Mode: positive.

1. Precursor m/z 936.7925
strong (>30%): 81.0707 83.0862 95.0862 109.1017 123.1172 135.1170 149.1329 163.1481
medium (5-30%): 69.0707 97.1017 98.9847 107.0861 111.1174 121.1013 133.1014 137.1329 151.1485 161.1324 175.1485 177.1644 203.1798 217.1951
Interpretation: Small ions: 151.1485 C11H19+, 149.1329 C11H17+, 137.1329 C10H17+, 135.1170 C10H15+, 133.1014 C10H13+, 123.1172 C9H15+, 121.1013 C9H13+, 111.1174 C8H15+, 109.1017 C8H13+, 107.0861 C8H11+, 97.1017 C7H13+, 95.0862 C7H11+, 83.0862 C6H11+, 81.0707 C6H9+. It comes off at 2136 s.

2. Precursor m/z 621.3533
strong (>30%): 169.0263 [C4H10O5P+] 248.9925
medium (5-30%): 57.0707 [C4H9+] 71.0864 [C5H11+] 85.1019 [C6H13+] 95.0859 [C7H11+] 109.1016 [C8H13+] 113.0002 [CH6O4P+] 155.0112 [C3H8O5P+] 187.0364 187.0758 [C12H11O2+] 234.9770 [C3H9O8P2+] 248.9671 249.0180 [C8H10O7P+] 267.0033 [C4H13O9P2+] 589.3231 603.3381 621.3505 [C27H59O11P2+ precursor]
weak (<5%): 81.0708 [C6H9+] 123.1175 [C9H15+] 227.1065
Interpretation: Likely formula C27H58O11P2 ([M+H]+, ion C27H59O11P2+). Estimated probability 0.91. It comes off at 2136 s.

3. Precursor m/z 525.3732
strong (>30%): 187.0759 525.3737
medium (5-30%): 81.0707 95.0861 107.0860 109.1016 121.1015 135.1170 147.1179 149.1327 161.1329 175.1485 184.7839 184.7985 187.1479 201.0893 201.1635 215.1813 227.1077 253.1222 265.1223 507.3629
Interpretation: Small ions: 161.1329 C12H17+, 149.1327 C11H17+, 147.1179 C11H15+, 135.1170 C10H15+, 121.1015 C9H13+, 109.1016 C8H13+, 107.0860 C8H11+, 95.0861 C7H11+, 81.0707 C6H9+. It comes off at 2136 s.

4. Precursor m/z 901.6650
strong (>30%): 71.0864 [C5H11+] 85.1019 [C6H13+] 248.9924 883.6551 901.6648 [C47H99O11P2+ precursor]
medium (5-30%): 69.0707 [C5H9+] 83.0863 [C6H11+] 97.1018 [C7H13+] 99.1174 [C7H15+] 111.1172 [C8H15+] 113.0004 [CH6O4P+] 113.1328 [C8H17+] 125.1329 [C9H17+] 127.1484 [C9H19+] 141.1641 [C10H21+] 155.0107 [C3H8O5P+] 155.1793 [C11H23+] 169.0265 [C4H10O5P+] 169.1952 [C12H25+] 339.3625 733.6429 [C43H91O4P2+] 869.6347
Interpretation: [M+H]+ of C47H98O11P2; a weak lead is PGP-Me, COP(=O)(O)OCC(O)COP(=O)(O)OCC(COCCC(C)CCCC(C)CCCC(C)CCCC(C)C)OCCC(C)CCCC(C)CCCC(C)CCCC(C)C or something close to it. Estimated probability 0.54. It comes off at 2137 s.
Candidates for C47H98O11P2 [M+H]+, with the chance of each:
- 54% PGP-Me, COP(=O)(O)OCC(O)COP(=O)(O)OCC(COCCC(C)CCCC(C)CCCC(C)CCCC(C)C)OCCC(C)CCCC(C)CCCC(C)CCCC(C)C
- 46% not listed

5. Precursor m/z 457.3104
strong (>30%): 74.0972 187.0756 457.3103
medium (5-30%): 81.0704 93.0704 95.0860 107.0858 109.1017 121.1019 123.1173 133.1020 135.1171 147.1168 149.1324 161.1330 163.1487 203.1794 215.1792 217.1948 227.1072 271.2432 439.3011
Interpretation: Precursor loses H2O to 439.3011. Small ions: 163.1487 C12H19+, 161.1330 C12H17+, 135.1171 C10H15+, 133.1020 C10H13+, 123.1173 C9H15+, 121.1019 C9H13+, 109.1017 C8H13+, 107.0858 C8H11+, 95.0860 C7H11+, 93.0704 C7H9+, 81.0704 C6H9+, 74.0972 C4H12N+. It comes off at 2137 s.

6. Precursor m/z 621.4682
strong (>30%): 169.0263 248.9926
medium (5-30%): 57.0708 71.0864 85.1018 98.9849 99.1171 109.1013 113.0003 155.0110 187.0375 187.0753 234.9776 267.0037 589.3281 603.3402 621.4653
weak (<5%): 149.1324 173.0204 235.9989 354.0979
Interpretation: Small ions: 109.1013 C8H13+, 99.1171 C7H15+, 85.1018 C6H13+. It comes off at 2138 s.

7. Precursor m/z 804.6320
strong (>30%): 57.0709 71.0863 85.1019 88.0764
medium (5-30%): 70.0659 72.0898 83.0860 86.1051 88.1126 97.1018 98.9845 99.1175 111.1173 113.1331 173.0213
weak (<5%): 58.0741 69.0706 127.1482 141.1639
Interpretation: Small ions: 113.1331 C8H17+, 111.1173 C8H15+, 99.1175 C7H15+, 97.1018 C7H13+, 88.1126 C5H14N+, 88.0764 C4H10NO+, 85.1019 C6H13+, 83.0860 C6H11+, 71.0863 C5H11+, 70.0659 C4H8N+. It comes off at 2138 s.

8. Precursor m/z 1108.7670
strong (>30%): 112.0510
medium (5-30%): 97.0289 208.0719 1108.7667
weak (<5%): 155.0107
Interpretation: Small ions: 112.0510 C4H6N3O+, 97.0289 C5H5O2+. It comes off at 2140 s.

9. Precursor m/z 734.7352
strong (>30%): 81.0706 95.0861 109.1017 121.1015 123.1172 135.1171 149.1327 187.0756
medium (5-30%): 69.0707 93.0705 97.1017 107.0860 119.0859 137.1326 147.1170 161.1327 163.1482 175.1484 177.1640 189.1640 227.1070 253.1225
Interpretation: Small ions: 149.1327 C11H17+, 137.1326 C10H17+, 135.1171 C10H15+, 123.1172 C9H15+, 121.1015 C9H13+, 119.0859 C9H11+, 109.1017 C8H13+, 107.0860 C8H11+, 97.1017 C7H13+, 95.0861 C7H11+, 93.0705 C7H9+, 81.0706 C6H9+. It comes off at 2145 s.

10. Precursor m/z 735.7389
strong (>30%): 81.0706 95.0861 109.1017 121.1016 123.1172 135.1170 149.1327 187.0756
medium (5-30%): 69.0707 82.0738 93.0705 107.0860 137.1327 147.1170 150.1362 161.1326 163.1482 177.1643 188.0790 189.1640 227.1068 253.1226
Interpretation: Small ions: 137.1327 C10H17+, 135.1170 C10H15+, 123.1172 C9H15+, 121.1016 C9H13+, 109.1017 C8H13+, 107.0860 C8H11+, 95.0861 C7H11+, 93.0705 C7H9+, 81.0706 C6H9+. It comes off at 2145 s.

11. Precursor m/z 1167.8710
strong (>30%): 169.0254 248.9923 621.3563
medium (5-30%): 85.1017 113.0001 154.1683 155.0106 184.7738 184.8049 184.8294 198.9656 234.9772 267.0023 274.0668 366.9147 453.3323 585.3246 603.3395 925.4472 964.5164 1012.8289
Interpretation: Small ions: 169.0254 C6H5N2O4+, 85.1017 C6H13+. It comes off at 2145 s.

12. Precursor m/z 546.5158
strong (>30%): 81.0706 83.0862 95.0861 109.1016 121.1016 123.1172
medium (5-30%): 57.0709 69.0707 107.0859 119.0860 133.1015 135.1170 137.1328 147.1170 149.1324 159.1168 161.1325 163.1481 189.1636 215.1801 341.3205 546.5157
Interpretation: Small ions: 137.1328 C10H17+, 133.1015 C10H13+, 123.1172 C9H15+, 121.1016 C9H13+, 119.0860 C9H11+, 109.1016 C8H13+, 107.0859 C8H11+, 95.0861 C7H11+, 83.0862 C6H11+, 81.0706 C6H9+. It comes off at 2146 s.

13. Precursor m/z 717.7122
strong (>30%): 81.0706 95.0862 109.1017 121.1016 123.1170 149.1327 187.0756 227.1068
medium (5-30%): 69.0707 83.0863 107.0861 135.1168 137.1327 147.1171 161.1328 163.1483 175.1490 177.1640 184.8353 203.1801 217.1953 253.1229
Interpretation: Small ions: 161.1328 C12H17+, 149.1327 C11H17+, 147.1171 C11H15+, 137.1327 C10H17+, 123.1170 C9H15+, 121.1016 C9H13+, 109.1017 C8H13+, 107.0861 C8H11+, 95.0862 C7H11+, 83.0863 C6H11+, 81.0706 C6H9+. It comes off at 2146 s.

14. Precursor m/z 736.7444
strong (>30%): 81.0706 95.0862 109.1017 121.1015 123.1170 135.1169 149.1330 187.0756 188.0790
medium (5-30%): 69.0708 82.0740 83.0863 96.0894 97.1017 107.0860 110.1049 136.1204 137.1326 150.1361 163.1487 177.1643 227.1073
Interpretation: Small ions: 163.1487 C12H19+, 149.1330 C11H17+, 123.1170 C9H15+, 121.1015 C9H13+, 109.1017 C8H13+, 107.0860 C8H11+, 97.1017 C7H13+, 95.0862 C7H11+, 83.0863 C6H11+, 81.0706 C6H9+. It comes off at 2147 s.

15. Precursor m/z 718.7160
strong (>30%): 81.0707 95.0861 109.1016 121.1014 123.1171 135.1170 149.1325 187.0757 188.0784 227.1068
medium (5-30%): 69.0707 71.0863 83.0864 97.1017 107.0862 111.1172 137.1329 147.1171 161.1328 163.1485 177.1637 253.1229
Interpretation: Small ions: 163.1485 C12H19+, 161.1328 C12H17+, 147.1171 C11H15+, 137.1329 C10H17+, 123.1171 C9H15+, 121.1014 C9H13+, 111.1172 C8H15+, 109.1016 C8H13+, 107.0862 C8H11+, 97.1017 C7H13+, 95.0861 C7H11+, 83.0864 C6H11+, 81.0707 C6H9+, 71.0863 C5H11+. It comes off at 2148 s.

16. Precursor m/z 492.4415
strong (>30%): 107.0496 [C7H7O+] 149.0599 [C9H9O2+] 167.0705 [C9H11O3+] 419.3531 [C27H47O3+ (loss of C4H11N)]
medium (5-30%): 57.0707 [C4H9+] 71.0863 [C5H11+] 163.1121 [C11H15O+]
weak (<5%): 85.1019 [C6H13+] 205.1220
Interpretation: [M+NH4]+ of C31H54O3; a weak lead is octadecyl 3-(3-tert-butyl-4-hydroxyphenyl)propanoate, CCCCCCCCCCCCCCCCCCOC(=O)CCc1ccc(O)c(C(C)(C)C)c1 or something close to it. Class: Fatty Acyls. Estimated probability 0.52. It comes off at 2151 s.
Candidates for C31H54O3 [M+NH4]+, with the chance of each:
- 41% octadecyl 3-(3-tert-butyl-4-hydroxyphenyl)propanoate, CCCCCCCCCCCCCCCCCCOC(=O)CCc1ccc(O)c(C(C)(C)C)c1
- 4% tetradecyl 3-(3,5-ditert-butyl-4-hydroxyphenyl)propanoate, CCCCCCCCCCCCCCOC(=O)CCc1cc(C(C)(C)C)c(O)c(C(C)(C)C)c1
- 55% not listed

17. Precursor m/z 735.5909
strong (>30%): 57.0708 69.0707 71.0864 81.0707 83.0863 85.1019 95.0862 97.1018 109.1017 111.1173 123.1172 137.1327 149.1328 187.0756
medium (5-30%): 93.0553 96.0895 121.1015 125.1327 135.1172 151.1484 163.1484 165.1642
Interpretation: Likely formula C51H72O2 ([M+NH4]+, ion C51H76NO2+). Class: Prenol lipids. What was isolated is the M+1 isotope of that ion. Estimated probability 0.89. It comes off at 2155 s.

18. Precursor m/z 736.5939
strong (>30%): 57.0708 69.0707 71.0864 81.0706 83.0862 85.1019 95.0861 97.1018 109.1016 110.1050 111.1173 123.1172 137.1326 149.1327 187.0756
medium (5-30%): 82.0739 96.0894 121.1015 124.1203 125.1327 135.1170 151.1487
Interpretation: Candidate ion formulas, none certain: C40H82NO10+ (61% of fragment height). Under C40H82NO10+: main product ions: 187.0756 C12H11O2+, 151.1487 C11H19+, 149.1327 C11H17+, 137.1326 C10H17+, 135.1170 C10H15+, 125.1327 C9H17+, 123.1172 C9H15+, 121.1015 C9H13+, 111.1173 C8H15+, 109.1016 C8H13+, 97.1018 C7H13+, 95.0861 C7H11+, 85.1019 C6H13+, 83.0862 C6H11+, 81.0706 C6H9+, 71.0864 C5H11+, 69.0707 C5H9+, 57.0708 C4H9+. It comes off at 2155 s.

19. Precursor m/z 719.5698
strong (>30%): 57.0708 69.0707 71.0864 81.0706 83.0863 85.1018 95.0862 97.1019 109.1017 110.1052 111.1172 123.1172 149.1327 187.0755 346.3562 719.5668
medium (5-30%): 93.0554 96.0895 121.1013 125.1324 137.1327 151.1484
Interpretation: Small ions: 151.1484 C11H19+, 149.1327 C11H17+, 137.1327 C10H17+, 123.1172 C9H15+, 121.1013 C9H13+, 111.1172 C8H15+, 109.1017 C8H13+, 97.1019 C7H13+, 95.0862 C7H11+, 93.0554 C3H9O3+, 85.1018 C6H13+, 83.0863 C6H11+, 81.0706 C6H9+, 69.0707 C5H9+. Candidate ion formulas, none certain: C40H79O10+ (66% of fragment height). It comes off at 2158 s.

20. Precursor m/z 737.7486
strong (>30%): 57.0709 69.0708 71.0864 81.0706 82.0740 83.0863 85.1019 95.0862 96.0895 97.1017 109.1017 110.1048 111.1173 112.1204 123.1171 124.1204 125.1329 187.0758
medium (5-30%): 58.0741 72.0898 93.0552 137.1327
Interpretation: Small ions: 137.1327 C10H17+, 125.1329 C9H17+, 123.1171 C9H15+, 111.1173 C8H15+, 109.1017 C8H13+, 97.1017 C7H13+, 95.0862 C7H11+, 93.0552 C3H9O3+, 85.1019 C6H13+, 83.0863 C6H11+, 81.0706 C6H9+. It comes off at 2158 s.

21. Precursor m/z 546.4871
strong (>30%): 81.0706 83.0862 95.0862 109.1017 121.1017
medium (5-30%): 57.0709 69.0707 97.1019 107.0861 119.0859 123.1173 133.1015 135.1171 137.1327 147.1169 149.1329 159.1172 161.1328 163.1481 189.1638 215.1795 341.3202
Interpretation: Small ions: 161.1328 C12H17+, 159.1172 C12H15+, 149.1329 C11H17+, 137.1327 C10H17+, 135.1171 C10H15+, 133.1015 C10H13+, 123.1173 C9H15+, 121.1017 C9H13+, 119.0859 C9H11+, 109.1017 C8H13+, 107.0861 C8H11+, 97.1019 C7H13+, 95.0862 C7H11+, 83.0862 C6H11+, 81.0706 C6H9+. Candidate ion formulas, none certain: C35H64NO3+ (75% of fragment height). It comes off at 2160 s.

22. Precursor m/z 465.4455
strong (>30%): 465.4457 [C34H57+ precursor]
medium (5-30%): 57.0707 [C4H9+] 69.0706 [C5H9+] 81.0706 [C6H9+] 83.0862 [C6H11+] 95.0861 [C7H11+] 97.1015 [C7H13+] 109.1014 [C8H13+] 111.1173 [C8H15+] 121.1016 [C9H13+] 123.1171 [C9H15+] 147.1172 [C11H15+] 149.1328 [C11H17+] 159.1175 [C12H15+] 161.1326 [C12H17+] 163.1484 [C12H19+] 177.1642 [C13H21+] 189.1640 [C14H21+] 203.1800 [C15H23+] 229.1952 243.2110 [C18H27+] 271.2428 [C20H31+]
Interpretation: Tentative composition C34H57+. Estimated probability 0.78. It comes off at 2161 s.

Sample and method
Source: Halapricum desulfurican
Acquired on: Q Exactive
Run details: strain: HSR12-1; material: archaeal cells, intact polar lipids
Study: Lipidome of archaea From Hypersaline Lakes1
